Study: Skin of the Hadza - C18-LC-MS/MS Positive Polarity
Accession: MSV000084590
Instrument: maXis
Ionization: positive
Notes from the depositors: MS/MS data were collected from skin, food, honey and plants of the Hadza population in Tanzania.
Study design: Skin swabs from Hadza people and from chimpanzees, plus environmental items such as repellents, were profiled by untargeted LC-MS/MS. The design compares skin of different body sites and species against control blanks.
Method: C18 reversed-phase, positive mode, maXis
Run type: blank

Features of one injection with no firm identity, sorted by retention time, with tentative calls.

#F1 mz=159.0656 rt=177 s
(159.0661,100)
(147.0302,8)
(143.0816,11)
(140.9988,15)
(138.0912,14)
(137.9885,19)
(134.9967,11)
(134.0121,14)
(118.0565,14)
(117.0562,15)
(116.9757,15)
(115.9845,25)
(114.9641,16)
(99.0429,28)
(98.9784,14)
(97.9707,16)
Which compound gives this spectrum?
Best ion formula, uncertain: C7H11O4+. Some main peaks are unassigned, so the spectrum may be mixed.

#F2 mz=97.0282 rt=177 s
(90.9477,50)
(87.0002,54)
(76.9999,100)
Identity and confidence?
Best ion formula, uncertain: C5H5O2+.

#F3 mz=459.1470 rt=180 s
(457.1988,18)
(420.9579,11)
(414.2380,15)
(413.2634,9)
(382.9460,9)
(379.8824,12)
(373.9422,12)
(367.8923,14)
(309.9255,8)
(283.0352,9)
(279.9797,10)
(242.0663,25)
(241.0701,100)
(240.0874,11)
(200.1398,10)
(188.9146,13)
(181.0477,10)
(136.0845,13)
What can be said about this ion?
Best ion formula, uncertain: C18H28NaO12+. This ion alone may not settle the call. Some main peaks are unassigned, so the spectrum may be mixed.
